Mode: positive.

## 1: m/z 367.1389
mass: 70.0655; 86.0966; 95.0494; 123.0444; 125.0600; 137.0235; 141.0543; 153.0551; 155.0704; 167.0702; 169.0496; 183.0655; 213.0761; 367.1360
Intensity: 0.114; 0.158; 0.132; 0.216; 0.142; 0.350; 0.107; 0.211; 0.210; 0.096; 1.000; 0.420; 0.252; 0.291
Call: By mass alone: 155.0704 C8H11O3+, 153.0551 C8H9O3+, 125.0600 C7H9O2+, 123.0444 C7H7O2+, 95.0494 C6H7O+, 86.0966 C5H12N+, 70.0655 C4H8N+. Formula: undetermined. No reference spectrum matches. Retention 178 s.

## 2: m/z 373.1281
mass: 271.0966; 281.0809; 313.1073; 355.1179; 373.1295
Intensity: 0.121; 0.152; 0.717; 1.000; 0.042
label: C16H15O4+; C17H13O4+ (loss of C3H8O3); C18H17O5+ (loss of C2H4O2); C20H19O6+ (loss of H2O); C20H21O7+ (precursor)
Call: Ion C20H21O7+, likely [M+H]+ of C20H20O7; structure open. Estimated probability 0.88. Retention 193 s.

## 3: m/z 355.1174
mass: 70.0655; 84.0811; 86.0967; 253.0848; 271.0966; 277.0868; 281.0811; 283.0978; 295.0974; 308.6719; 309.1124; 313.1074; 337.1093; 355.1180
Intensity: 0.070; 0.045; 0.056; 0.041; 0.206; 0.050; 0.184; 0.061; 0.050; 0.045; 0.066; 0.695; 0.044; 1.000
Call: Neutral losses: C2H2O to 313.1074. By mass alone: 86.0967 C5H12N+, 84.0811 C5H10N+, 70.0655 C4H8N+. Candidate ion formulas, none certain: C17H21N2NaO3P+ 0.11. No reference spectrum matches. Retention 194 s.

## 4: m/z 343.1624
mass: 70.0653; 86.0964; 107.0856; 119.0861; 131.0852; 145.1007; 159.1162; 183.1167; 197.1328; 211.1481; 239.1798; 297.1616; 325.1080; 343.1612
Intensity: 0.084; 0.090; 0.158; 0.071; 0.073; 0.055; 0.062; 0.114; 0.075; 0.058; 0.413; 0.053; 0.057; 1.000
label: C4H8N+; C5H12N+; C8H11+; C9H11+; C10H11+; C11H13+; C12H15+; C14H15+; C15H17+; C16H19+; -; -; -; C17H24N2NaO4+ (precursor)
Call: Ion C17H24N2NaO4+, likely [M+Na]+ of C17H24N2O4; structure open. This ion alone may not settle the call. Estimated probability 0.85. Retention 198 s.

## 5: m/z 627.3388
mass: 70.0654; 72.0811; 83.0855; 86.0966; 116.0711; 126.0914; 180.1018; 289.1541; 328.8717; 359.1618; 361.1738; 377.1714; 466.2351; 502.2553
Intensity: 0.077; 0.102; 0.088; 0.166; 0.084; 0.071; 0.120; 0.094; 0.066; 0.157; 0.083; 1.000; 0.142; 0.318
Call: By mass alone: 126.0914 C7H12NO+, 116.0711 C5H10NO2+, 86.0966 C5H12N+, 83.0855 C6H11+, 72.0811 C4H10N+, 70.0654 C4H8N+. Formula: undetermined. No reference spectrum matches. Retention 199 s.

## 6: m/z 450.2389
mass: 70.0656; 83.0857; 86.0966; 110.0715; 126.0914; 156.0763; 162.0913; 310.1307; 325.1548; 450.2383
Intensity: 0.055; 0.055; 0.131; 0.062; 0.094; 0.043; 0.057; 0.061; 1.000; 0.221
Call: By mass alone: 126.0914 C7H12NO+, 110.0715 C5H8N3+, 86.0966 C5H12N+, 83.0857 C6H11+, 70.0656 C4H8N+. Candidate ion formulas, none certain: C26H32N3O4+ 0.47. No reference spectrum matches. Retention 212 s.

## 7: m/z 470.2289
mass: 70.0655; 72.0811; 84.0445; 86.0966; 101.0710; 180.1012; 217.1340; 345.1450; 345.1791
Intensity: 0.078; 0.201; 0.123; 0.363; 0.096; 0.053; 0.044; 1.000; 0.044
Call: By mass alone: 101.0710 C4H9N2O+, 86.0966 C5H12N+, 84.0445 C4H6NO+, 72.0811 C4H10N+, 70.0655 C4H8N+. Candidate ion formulas, none certain: C20H37N3NaO6S+ 0.11; C25H32N3O6+ 0.08. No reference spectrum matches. Retention 212 s.

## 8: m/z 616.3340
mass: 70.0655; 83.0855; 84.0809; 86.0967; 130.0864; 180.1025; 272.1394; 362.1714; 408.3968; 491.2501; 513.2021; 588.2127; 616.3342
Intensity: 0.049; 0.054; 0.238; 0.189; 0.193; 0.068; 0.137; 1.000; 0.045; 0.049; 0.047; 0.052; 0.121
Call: By mass alone: 130.0864 C6H12NO2+, 86.0967 C5H12N+, 84.0809 C5H10N+, 83.0855 C6H11+. Formula: undetermined. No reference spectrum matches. Retention 213 s.

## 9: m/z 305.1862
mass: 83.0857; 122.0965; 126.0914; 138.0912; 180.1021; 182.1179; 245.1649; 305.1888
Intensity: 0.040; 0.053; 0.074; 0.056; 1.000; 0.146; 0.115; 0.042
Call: Neutral losses: C2H4O2 to 245.1649. Candidate ion formulas, none certain: C17H25N2O3+ 0.80. If right, neutral C17H24N2O3, [M+H]+. Under C17H25N2O3+: peaks explained: 245.1649 C15H21N2O+, 182.1179 C10H16NO2+, 180.1021 C10H14NO2+, 138.0912 C8H12NO+, 126.0914 C7H12NO+, 122.0965 C8H12N+, 83.0857 C6H11+. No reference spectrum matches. Retention 215 s.

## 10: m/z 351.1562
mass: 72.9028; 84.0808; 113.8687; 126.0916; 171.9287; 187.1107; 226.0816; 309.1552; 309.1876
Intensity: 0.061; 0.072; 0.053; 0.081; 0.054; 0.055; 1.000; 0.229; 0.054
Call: By mass alone: 126.0916 C7H12NO+, 84.0808 C5H10N+. Formula: undetermined. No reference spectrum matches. Retention 216 s.

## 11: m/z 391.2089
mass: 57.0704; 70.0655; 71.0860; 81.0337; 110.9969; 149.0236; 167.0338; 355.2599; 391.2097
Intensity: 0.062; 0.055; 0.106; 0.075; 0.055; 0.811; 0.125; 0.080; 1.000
label: C4H9+; -; C5H11+; C5H5O+; -; C8H5O3+; C8H7O4+; -; C20H32NaO6+ (precursor)
Call: Ion C20H32NaO6+, likely [M+Na]+ of C20H32O6; structure open. This scan alone may not settle the call. Estimated probability 0.91. Retention 219 s.

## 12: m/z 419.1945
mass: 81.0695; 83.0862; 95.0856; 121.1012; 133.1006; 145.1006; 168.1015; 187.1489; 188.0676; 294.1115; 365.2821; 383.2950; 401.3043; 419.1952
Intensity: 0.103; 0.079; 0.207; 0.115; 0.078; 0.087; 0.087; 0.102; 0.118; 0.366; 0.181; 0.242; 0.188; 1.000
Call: By mass alone: 145.1006 C11H13+, 133.1006 C10H13+, 121.1012 C9H13+, 95.0856 C7H11+, 83.0862 C6H11+, 81.0695 C6H9+. Formula: undetermined. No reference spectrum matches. Retention 222 s.

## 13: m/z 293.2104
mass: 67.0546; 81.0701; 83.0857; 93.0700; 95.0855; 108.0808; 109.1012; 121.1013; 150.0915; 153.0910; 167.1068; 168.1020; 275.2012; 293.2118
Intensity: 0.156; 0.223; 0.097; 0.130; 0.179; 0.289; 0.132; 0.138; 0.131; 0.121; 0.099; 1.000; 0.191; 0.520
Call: Ion formula C18H29O3+; adduct and structure open. Retention 225 s.

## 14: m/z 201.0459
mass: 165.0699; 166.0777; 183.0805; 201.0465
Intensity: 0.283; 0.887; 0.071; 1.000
label: C13H9+ (loss of HCl); C13H10+•; -; C13H10Cl+ (precursor)
Call: Tentatively 4-Chlorobenzhydrol, OC(c1ccccc1)c1ccc(Cl)cc1 (C13H11ClO, [M+H-H2O]+). Class: Benzene and substituted derivatives. Estimated probability 0.56. Retention 228 s.
Chance of each structure for C13H11ClO [M+H-H2O]+: 4-Chlorobenzhydrol, OC(c1ccccc1)c1ccc(Cl)cc1 (56%); not listed (44%)

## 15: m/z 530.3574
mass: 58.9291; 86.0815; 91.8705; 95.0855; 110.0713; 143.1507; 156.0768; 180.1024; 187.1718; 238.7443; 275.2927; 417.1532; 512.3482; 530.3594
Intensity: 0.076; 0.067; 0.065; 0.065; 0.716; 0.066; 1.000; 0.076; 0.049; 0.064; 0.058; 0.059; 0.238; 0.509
label: -; -; -; C7H11+; C5H8N3+; -; C6H10N3O2+; C10H14NO2+; -; -; -; -; C30H46N3O4+ (loss of H2O); C30H48N3O5+ (precursor)
Call: Likely His-CDCA, CC(CCC(=O)NC(Cc1cnc[nH]1)C(=O)O)C1CCC2C3C(O)CC4CC(O)CCC4(C)C3CCC12C or a close isomer (C30H47N3O5, [M+H]+). Class: Steroids and steroid derivatives. Estimated probability 0.80. Retention 230 s.

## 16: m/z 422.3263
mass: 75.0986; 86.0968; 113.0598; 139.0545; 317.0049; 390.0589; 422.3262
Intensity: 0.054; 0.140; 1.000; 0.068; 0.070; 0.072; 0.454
label: -; C5H12N+; C6H9O2+; C11H7+; -; -; C25H44NO4+ (precursor)
Call: Tentative composition C25H44NO4+. Estimated probability 0.65. Retention 241 s.

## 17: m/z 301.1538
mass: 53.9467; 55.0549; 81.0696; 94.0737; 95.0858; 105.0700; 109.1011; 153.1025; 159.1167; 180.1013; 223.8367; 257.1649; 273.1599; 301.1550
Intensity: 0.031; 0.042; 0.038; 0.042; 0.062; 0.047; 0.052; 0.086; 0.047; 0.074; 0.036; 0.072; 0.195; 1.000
label: -; C4H7+; C6H9+; -; C7H11+; C8H9+; C8H13+; C8H13N2O+; C12H15+; C10H14NO2+; -; C16H21N2O+ (loss of CO2); C16H21N2O2+ (loss of CO); C17H21N2O3+ (precursor)
Call: Ion C17H21N2O3+, likely [M+H]+ of C17H20N2O3; structure open. This scan alone may not settle the call. Estimated probability 0.74. Retention 244 s.

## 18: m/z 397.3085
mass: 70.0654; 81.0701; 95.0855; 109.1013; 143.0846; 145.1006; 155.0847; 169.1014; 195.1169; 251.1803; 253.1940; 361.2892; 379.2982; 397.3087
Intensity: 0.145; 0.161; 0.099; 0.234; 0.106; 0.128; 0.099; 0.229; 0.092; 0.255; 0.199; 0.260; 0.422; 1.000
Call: Neutral losses: H2O to 379.2982, 2 H2O to 361.2892. By mass alone: 169.1014 C13H13+, 145.1006 C11H13+, 109.1013 C8H13+, 95.0855 C7H11+, 81.0701 C6H9+, 70.0654 C4H8N+. Formula: undetermined. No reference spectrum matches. Retention 244 s.

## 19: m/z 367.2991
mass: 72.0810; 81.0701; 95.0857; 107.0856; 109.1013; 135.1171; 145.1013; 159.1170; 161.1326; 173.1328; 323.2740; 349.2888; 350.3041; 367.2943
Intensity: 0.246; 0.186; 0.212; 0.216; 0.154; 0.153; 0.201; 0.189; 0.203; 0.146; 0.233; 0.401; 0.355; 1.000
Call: Neutral losses: H2O to 349.2888. By mass alone: 173.1328 C13H17+, 161.1326 C12H17+, 159.1170 C12H15+, 145.1013 C11H13+, 135.1171 C10H15+, 109.1013 C8H13+, 107.0856 C8H11+, 95.0857 C7H11+, 81.0701 C6H9+, 72.0810 C4H10N+. Formula: undetermined. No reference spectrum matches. Retention 250 s.

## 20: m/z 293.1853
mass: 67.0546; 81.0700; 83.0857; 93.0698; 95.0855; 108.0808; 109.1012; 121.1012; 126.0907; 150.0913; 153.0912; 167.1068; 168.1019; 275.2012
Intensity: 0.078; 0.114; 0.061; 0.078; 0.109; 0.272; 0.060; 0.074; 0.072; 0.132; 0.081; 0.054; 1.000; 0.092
label: C5H7+; C6H9+; C6H11+; C7H9+; C7H11+; C7H10N+; C8H13+; C9H13+; C7H12NO+; C9H12NO+; C9H13O2+; C10H15O2+; C9H14NO2+; -
Call: Ion formula C16H25N2O3+; adduct and structure open. This scan alone may not settle the call. Estimated probability 0.94. Retention 268 s.

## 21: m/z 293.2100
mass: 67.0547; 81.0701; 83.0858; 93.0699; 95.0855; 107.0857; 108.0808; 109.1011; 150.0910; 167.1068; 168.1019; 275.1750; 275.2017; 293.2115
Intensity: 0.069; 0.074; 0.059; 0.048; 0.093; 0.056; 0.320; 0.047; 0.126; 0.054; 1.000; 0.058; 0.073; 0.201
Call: Ion formula C18H29O3+; adduct and structure open. Some main peaks are unassigned, so the spectrum may be mixed. Retention 269 s.

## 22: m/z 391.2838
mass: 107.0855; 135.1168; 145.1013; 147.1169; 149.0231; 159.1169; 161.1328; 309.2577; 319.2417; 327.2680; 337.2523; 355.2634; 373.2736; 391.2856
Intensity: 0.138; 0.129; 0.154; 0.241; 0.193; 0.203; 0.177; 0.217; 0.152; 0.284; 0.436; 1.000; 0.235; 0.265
label: C8H11+; C10H15+; C11H13+; C11H15+; C8H5O3+; C12H15+; C12H17+; C23H33+ (loss of CH6O4); C24H31+ (loss of H8O4); C23H35O+ (loss of CH2O2 + H2O); C24H33O+ (loss of 3 H2O); C24H35O2+ (loss of 2 H2O); C24H37O3+ (loss of H2O); C24H39O4+ (precursor)
Call: Tentatively 12-Ketolithocholic acid, CC(CCC(=O)O)C1CCC2C3CCC4CC(O)CCC4(C)C3CC(=O)C12C (C24H38O4, [M+H]+). Class: Steroids and steroid derivatives. Estimated probability 0.59. Retention 272 s.
Chance of each structure for C24H38O4 [M+H]+: 12-Ketolithocholic acid, CC(CCC(=O)O)C1CCC2C3CCC4CC(O)CCC4(C)C3CC(=O)C12C (59%); 3a,7k-chenodeoxy-cholic-acid, CC(CCC(=O)O)C1CCC2C3C(=O)CC4CC(O)CCC4(C)C3CCC12C (4%); 3beta-Hydroxy-11-oxo-5beta-cholan-24-oic Acid, CC(CCC(=O)O)C1CCC2C3CCC4CC(O)CCC4(C)C3C(=O)CC12C (4%); 7beta-Hydroxy-12-oxo-5beta-cholan-24-oic Acid, CC(CCC(=O)O)C1CCC2C3C(O)CC4CCCCC4(C)C3CC(=O)C12C (3%); not listed (30%)

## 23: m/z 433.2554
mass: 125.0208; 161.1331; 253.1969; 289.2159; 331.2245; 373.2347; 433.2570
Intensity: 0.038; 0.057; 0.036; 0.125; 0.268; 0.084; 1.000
label: C4H6NaO3+; C12H17+; -; C19H29O2+; C19H32NaO3+; C21H34NaO4+ (loss of C2H4O2); C23H38NaO6+ (precursor)
Call: Tentative composition C23H38NaO6+. Estimated probability 0.89. Retention 284 s.

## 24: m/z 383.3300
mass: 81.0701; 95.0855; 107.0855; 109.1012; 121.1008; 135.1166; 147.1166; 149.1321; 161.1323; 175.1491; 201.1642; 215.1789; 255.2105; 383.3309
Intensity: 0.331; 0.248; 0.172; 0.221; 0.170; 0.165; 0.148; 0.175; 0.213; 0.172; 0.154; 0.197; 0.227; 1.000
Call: By mass alone: 161.1323 C12H17+, 149.1321 C11H17+, 147.1166 C11H15+, 135.1166 C10H15+, 121.1008 C9H13+, 109.1012 C8H13+, 107.0855 C8H11+, 95.0855 C7H11+, 81.0701 C6H9+. Formula: undetermined. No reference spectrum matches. Retention 288 s.

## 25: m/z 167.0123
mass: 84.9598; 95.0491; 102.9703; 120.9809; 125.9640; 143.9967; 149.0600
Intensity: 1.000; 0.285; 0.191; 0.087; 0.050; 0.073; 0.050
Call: Reads as inorganic or metal-containing ion. Estimated probability 0.80. Retention 289 s.

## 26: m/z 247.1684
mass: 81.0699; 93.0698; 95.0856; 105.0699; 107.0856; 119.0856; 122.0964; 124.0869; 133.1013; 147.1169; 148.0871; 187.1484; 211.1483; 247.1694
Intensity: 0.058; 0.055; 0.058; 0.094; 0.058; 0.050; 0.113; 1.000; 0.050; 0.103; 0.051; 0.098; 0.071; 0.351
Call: Tentative composition C16H23O2+. Retention 290 s.

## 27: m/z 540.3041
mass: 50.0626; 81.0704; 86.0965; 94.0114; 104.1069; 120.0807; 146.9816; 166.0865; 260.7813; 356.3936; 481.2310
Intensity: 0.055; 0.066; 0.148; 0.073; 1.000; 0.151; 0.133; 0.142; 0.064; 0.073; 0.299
label: -; C6H9+; C5H12N+; -; C5H14NO+; C8H10N+; C2H5NaO4P+; C9H12NO2+; -; -; C23H39NaO7P+ (loss of C3H9N)
Call: Ion C26H48NNaO7P+, likely [M+Na]+ of C26H48NO7P; structure open. Estimated probability 0.94. Retention 291 s.

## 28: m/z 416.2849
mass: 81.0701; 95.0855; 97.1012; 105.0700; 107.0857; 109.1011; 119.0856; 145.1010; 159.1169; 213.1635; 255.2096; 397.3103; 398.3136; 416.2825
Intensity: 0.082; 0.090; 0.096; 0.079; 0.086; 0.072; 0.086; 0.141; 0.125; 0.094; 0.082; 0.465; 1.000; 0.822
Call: By mass alone: 159.1169 C12H15+, 145.1010 C11H13+, 119.0856 C9H11+, 109.1011 C8H13+, 107.0857 C8H11+, 105.0700 C8H9+, 97.1012 C7H13+, 95.0855 C7H11+, 81.0701 C6H9+. Formula: undetermined. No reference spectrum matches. Retention 297 s.

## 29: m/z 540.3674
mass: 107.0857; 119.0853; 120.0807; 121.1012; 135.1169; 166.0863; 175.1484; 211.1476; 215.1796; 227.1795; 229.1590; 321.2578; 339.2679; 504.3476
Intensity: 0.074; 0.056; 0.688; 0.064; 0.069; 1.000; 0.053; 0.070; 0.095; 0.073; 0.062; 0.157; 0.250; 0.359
label: C8H11+; C9H11+; C8H10N+; C9H13+; C10H15+; C9H12NO2+; C13H19+; C16H19+; C16H23+; C17H23+; C16H21O+; C24H33+; C24H35O+; C33H46NO3+ (loss of 2 H2O)
Call: Tentatively Phe-DCA, CC(CCC(=O)NC(Cc1ccccc1)C(=O)O)C1CCC2C3CCC4CC(O)CCC4(C)C3CC(O)C12C (C33H49NO5, [M+H]+). Class: Steroids and steroid derivatives. Estimated probability 0.69. Retention 306 s.
Chance of each structure for C33H49NO5 [M+H]+: Phe-DCA, CC(CCC(=O)NC(Cc1ccccc1)C(=O)O)C1CCC2C3CCC4CC(O)CCC4(C)C3CC(O)C12C (69%); Phenylalanine conjugated chenodeoxycholic acid, CC(CCC(=O)NC(Cc1ccccc1)C(=O)O)C1CCC2C3C(O)CC4CC(O)CCC4(C)C3CCC12C (4%); not listed (27%)

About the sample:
Sample origin: Homo sapiens
Instrument: Q Exactive
Material: feces
Time: day 0 of diet
Clinical group: rheumatoid arthritis
Treatment: Rox diet
Study: Pilot Data - Human Rheumatoid arthritis
Accession: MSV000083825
